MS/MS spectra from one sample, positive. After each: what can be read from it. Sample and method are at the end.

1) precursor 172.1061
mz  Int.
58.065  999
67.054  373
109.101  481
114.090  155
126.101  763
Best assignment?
Mass differences fit CH2O2 to 126.101. By mass alone: 67.054 C5H7+, 58.065 C3H8N+. The spectrum may be mixed. RT 322 s. CE 50.

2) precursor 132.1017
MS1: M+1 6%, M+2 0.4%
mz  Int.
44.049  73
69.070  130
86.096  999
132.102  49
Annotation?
Likely Leucine, CC(C)CC(N)C(=O)O or a close isomer (C6H13NO2, [M+H]+). Class: Carboxylic acids and derivatives. RT 322 s. CE 50.
Annotated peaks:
  132.102 C6H14NO2+ precursor
  86.096 C5H12N+ (CH2O2 lost)
  69.070 C5H9+ (CH5NO2 lost)
  44.049 C2H6N+ (C4H8O2 lost)
Structure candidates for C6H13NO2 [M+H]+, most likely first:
  0.83 Leucine, CC(C)CC(N)C(=O)O
  0.17 none of these

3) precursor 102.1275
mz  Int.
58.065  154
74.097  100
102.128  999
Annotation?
Likely Triethylamine, CCN(CC)CC (C6H15N, [M+H]+). A better scan would help confirm this. RT 322 s. CE 50.
Annotated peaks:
  102.128 C6H16N+ precursor
  74.097 C4H12N+ (C2H4 lost)
  58.065 C3H8N+ (C3H8 lost)
Structure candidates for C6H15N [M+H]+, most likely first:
  0.72 Triethylamine, CCN(CC)CC
  0.28 none of these

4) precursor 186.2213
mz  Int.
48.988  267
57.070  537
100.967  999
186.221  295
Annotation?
Composition C12H28N+; not identified further. Some main peaks are unassigned, so the spectrum may be mixed. The spectrum may be mixed. RT 323 s. CE 50.

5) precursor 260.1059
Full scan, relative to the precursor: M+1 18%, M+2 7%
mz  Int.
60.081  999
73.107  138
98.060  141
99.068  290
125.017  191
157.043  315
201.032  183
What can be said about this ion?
Tentative composition C10H18N3O3S+. Class: Carboxylic acids and derivatives. RT 323 s. CE 50.
Annotated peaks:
  201.032 C7H9N2O3S+ (C3H9N lost)
  157.043 C6H9N2OS+
  125.017 C5H5N2S+
  98.060 C5H8NO+
  60.081 C3H10N+

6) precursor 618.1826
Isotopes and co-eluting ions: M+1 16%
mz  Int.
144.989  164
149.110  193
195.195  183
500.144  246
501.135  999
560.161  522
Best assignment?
Unknown. RT 324 s. CE 50.

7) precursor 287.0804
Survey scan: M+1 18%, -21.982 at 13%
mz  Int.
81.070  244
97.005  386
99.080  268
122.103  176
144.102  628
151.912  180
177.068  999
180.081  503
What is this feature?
Tentative composition C9H21O6P2+. A better scan would help confirm this. RT 324 s. CE 50.
Annotated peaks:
  177.068 C7H14O3P+
  99.080 C6H11O+
  97.005 CH6O3P+
  81.070 C6H9+
Structure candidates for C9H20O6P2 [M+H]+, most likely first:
  0.33 CCC1(COP(C)(=O)OC)COP(C)(=O)OC1
  0.67 none of these

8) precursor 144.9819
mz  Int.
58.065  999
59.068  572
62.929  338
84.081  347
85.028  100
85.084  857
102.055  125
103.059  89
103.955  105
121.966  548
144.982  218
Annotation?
Reads as inorganic or metal-containing ion. A better scan would help confirm this. The spectrum may be mixed. RT 324 s. CE 50.

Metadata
Acquired on: Thermo Orbitrap Exploris 240
Run type: pooled QC
Run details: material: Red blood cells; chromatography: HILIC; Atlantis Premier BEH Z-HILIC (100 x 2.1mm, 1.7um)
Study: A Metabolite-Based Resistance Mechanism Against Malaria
